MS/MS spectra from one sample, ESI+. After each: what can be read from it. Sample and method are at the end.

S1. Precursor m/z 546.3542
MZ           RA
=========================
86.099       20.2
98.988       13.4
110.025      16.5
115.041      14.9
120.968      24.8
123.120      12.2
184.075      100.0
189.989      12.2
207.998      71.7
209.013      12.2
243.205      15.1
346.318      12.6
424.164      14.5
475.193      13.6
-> Best ion formula, uncertain: C28H53NO7P+. This scan alone may not settle the call. Confidence 0.87. RT 401 s.
Assigned peaks: 110.025 C5H4NO2+; 120.968 C2H2O4P+; 184.075 C12H10NO+; 189.989 C5H5NO5P+

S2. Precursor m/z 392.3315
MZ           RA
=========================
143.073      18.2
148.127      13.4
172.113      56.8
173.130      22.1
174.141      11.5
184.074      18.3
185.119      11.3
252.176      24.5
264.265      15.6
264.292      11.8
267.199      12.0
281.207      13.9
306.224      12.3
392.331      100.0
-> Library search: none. No confident formula. Small ions: 172.113 C12H14N+. RT 512 s.

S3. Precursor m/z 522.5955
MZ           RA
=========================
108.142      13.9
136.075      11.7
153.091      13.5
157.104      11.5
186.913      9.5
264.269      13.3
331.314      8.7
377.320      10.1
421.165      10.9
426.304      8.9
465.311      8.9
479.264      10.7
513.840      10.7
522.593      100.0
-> Best ion formula, uncertain: C36H76N+. This scan alone may not settle the call. RT 487 s.

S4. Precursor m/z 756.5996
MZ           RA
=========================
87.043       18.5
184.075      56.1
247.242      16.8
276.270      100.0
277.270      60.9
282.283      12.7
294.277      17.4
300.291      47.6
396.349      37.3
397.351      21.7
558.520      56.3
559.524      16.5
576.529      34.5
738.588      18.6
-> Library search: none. No confident formula. Precursor loses H2O to 738.588. Small ions: 87.043 C4H7O2+. RT 684 s.

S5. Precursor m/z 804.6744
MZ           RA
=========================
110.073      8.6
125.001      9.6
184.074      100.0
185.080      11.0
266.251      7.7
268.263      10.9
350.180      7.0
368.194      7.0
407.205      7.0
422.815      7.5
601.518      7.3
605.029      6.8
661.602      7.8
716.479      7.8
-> Best ion formula, uncertain: C45H92N2O7P+. RT 429 s.

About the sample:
Species named by the depositors: Homo sapiens
Instrument: maXis
Study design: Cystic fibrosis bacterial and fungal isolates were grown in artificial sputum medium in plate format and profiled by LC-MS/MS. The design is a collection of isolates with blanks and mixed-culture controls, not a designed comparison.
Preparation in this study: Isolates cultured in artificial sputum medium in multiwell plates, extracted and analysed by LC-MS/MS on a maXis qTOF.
Medium: artificial sputum medium
Material: culture
Project: CF Strains ASM Media
